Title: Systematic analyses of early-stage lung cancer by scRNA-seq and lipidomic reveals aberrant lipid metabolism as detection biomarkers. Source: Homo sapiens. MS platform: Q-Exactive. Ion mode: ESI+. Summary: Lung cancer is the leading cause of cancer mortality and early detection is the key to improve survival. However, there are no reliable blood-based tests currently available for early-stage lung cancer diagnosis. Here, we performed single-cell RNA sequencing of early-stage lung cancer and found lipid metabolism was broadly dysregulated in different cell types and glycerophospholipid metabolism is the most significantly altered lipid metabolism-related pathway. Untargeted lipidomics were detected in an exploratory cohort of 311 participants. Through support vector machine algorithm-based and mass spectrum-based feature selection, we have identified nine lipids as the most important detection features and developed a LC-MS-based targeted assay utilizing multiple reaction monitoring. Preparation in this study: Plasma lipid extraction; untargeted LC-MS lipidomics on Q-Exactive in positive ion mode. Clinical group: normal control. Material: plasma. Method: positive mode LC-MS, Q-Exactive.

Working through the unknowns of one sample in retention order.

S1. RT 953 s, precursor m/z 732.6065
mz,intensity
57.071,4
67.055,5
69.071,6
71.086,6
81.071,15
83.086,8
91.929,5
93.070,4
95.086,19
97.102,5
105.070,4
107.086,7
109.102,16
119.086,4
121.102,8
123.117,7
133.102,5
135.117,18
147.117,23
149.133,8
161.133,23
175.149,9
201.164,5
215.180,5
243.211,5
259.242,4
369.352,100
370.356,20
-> Small ions: 161.133 C12H17+, 149.133 C11H17+, 135.117 C10H15+, 133.102 C10H13+, 123.117 C9H15+, 121.102 C9H13+, 109.102 C8H13+, 107.086 C8H11+, 95.086 C7H11+, 83.086 C6H11+, 81.071 C6H9+, 71.086 C5H11+, 69.071 C5H9+. Formula: undetermined. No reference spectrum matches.

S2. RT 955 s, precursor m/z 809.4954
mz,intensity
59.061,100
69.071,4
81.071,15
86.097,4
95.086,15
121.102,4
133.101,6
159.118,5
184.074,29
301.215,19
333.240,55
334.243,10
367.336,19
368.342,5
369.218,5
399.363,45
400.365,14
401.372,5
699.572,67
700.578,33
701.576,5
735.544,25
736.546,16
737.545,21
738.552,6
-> Small ions: 133.101 C10H13+, 95.086 C7H11+, 81.071 C6H9+, 59.061 C2H7N2+. Formula: undetermined. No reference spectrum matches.

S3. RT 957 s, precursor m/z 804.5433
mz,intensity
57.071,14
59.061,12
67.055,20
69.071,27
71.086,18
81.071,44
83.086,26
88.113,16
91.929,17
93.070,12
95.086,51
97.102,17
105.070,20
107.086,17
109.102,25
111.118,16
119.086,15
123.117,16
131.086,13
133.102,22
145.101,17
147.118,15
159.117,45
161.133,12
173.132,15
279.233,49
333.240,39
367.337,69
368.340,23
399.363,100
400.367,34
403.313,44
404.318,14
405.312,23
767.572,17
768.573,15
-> Losses from the precursor: HCl to 768.573. Small ions: 161.133 C12H17+, 159.117 C12H15+, 147.118 C11H15+, 133.102 C10H13+, 131.086 C10H11+, 123.117 C9H15+, 119.086 C9H11+, 111.118 C8H15+, 109.102 C8H13+, 107.086 C8H11+, 105.070 C8H9+, 97.102 C7H13+, 95.086 C7H11+, 93.070 C7H9+, 88.113 C5H14N+, 83.086 C6H11+, 81.071 C6H9+, 71.086 C5H11+, 69.071 C5H9+, 67.055 C5H7+, 59.061 C2H7N2+, 57.071 C4H9+. Formula: undetermined. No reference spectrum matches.

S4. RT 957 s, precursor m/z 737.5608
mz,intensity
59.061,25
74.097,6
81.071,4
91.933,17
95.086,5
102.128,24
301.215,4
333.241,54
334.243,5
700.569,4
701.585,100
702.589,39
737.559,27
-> Losses from the precursor: HCl to 701.585. Small ions: 102.128 C6H16N+, 95.086 C7H11+, 74.097 C4H12N+, 59.061 C2H7N2+. Formula: undetermined. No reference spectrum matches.

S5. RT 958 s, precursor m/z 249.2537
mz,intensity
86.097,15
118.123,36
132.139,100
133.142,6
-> Small ions: 132.139 C7H18NO+, 118.123 C6H16NO+. Formula: undetermined. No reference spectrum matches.

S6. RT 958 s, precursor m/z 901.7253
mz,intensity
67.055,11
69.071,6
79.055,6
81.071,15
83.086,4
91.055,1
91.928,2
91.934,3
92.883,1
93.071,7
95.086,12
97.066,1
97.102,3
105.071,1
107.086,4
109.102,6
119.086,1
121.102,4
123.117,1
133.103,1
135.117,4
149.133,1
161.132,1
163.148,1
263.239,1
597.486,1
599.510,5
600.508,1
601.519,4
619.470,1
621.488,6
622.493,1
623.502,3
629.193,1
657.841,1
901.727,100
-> Ion formula probably C57H98NaO6+.
Peak assignments: 67.055 C5H7+ | 69.071 C5H9+ | 79.055 C6H7+ | 81.071 C6H9+ | 83.086 C6H11+ | 91.055 C7H7+ | 93.071 C7H9+ | 95.086 C7H11+ | 97.066 C6H9O+ | 97.102 C7H13+ | 105.071 C8H9+ | 107.086 C8H11+ | 109.102 C8H13+ | 119.086 C9H11+ | 121.102 C9H13+ | 123.117 C9H15+ | 133.103 C10H13+ | 135.117 C10H15+ | 149.133 C11H17+ | 161.132 C12H17+ | 263.239 C18H31O+ | 597.486 C37H66NaO4+ | 599.510 C39H67O4+ | 901.727 C57H98NaO6+ (precursor)

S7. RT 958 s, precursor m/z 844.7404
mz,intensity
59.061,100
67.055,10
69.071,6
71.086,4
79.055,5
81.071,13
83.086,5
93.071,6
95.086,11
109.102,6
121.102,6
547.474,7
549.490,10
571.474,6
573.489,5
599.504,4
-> The ion is C53H98NO6+. Much of the strong signal is not assigned to this ion.

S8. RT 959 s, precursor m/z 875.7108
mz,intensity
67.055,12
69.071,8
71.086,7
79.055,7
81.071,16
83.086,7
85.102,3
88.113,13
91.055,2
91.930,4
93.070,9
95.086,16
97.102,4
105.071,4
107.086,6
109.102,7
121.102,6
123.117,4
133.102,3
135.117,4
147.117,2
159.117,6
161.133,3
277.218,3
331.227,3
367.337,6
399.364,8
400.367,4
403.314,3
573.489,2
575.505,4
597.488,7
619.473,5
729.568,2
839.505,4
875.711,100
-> Ion formula probably C55H96NaO6+.
Peak assignments: 67.055 C5H7+ | 69.071 C5H9+ | 71.086 C5H11+ | 79.055 C6H7+ | 81.071 C6H9+ | 83.086 C6H11+ | 85.102 C6H13+ | 91.055 C7H7+ | 93.070 C7H9+ | 95.086 C7H11+ | 97.102 C7H13+ | 105.071 C8H9+ | 107.086 C8H11+ | 109.102 C8H13+ | 121.102 C9H13+ | 123.117 C9H15+ | 133.102 C10H13+ | 135.117 C10H15+ | 147.117 C11H15+ | 159.117 C12H15+ | 161.133 C12H17+ | 277.218 C18H29O2+ | 619.473 C39H64NaO4+ | 875.711 C55H96NaO6+ (precursor)

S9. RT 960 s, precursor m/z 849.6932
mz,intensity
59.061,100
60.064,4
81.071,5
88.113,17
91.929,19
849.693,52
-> Ion formula probably C53H94NaO6+. A better scan would help confirm this. Much of the strong signal is not assigned to this ion.

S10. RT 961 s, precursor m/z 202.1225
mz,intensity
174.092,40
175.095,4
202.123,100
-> [M+H]+ of C13H15NO; best candidate, uncertain: 6-ethoxy-2,4-dimethylquinoline, CCOc1ccc2nc(C)cc(C)c2c1.
Chance of each structure for C13H15NO [M+H]+: 6-ethoxy-2,4-dimethylquinoline, CCOc1ccc2nc(C)cc(C)c2c1: 66% | none of these: 34%
Peak assignments: 174.092 C11H12NO+ | 202.123 C13H16NO+ (precursor)

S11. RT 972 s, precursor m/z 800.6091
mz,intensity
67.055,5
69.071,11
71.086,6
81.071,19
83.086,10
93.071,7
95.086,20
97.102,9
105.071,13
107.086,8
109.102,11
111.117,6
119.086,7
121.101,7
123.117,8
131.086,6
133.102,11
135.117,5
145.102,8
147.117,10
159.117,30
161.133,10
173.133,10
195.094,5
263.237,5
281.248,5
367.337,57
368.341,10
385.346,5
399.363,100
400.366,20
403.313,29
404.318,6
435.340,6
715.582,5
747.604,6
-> Small ions: 145.102 C11H13+, 133.102 C10H13+, 131.086 C10H11+, 123.117 C9H15+, 121.101 C9H13+, 119.086 C9H11+, 111.117 C8H15+, 109.102 C8H13+, 107.086 C8H11+, 105.071 C8H9+, 97.102 C7H13+, 95.086 C7H11+, 93.071 C7H9+, 83.086 C6H11+, 81.071 C6H9+, 71.086 C5H11+, 69.071 C5H9+, 67.055 C5H7+. Formula: undetermined. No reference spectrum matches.

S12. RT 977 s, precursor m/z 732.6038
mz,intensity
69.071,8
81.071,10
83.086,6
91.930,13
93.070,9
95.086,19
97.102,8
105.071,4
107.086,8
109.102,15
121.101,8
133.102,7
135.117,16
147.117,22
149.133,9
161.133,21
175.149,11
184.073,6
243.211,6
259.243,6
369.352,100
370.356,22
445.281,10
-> Small ions: 149.133 C11H17+, 147.117 C11H15+, 135.117 C10H15+, 133.102 C10H13+, 121.101 C9H13+, 109.102 C8H13+, 107.086 C8H11+, 97.102 C7H13+, 95.086 C7H11+, 93.070 C7H9+, 83.086 C6H11+, 81.071 C6H9+, 69.071 C5H9+. Formula: undetermined. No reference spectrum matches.

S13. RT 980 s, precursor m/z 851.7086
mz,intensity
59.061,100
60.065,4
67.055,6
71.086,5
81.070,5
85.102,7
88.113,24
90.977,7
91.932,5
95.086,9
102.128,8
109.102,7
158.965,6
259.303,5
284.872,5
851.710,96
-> The ion is C53H96NaO6+. Another ion of the same compound would help confirm this. Much of the strong signal is not assigned to this ion.

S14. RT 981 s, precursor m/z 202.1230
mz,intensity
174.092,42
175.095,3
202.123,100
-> [M+H]+ of C13H15NO; best candidate, uncertain: 6-ethoxy-2,4-dimethylquinoline, CCOc1ccc2nc(C)cc(C)c2c1.
Chance of each structure for C13H15NO [M+H]+: 6-ethoxy-2,4-dimethylquinoline, CCOc1ccc2nc(C)cc(C)c2c1: 66% | none of these: 34%
Peak assignments: 174.092 C11H12NO+ | 202.123 C13H16NO+ (precursor)

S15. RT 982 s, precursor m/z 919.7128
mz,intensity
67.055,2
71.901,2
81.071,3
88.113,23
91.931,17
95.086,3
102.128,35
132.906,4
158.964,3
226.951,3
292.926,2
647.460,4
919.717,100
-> The ion is C57H100KO6+. Another ion of the same compound would help confirm this.
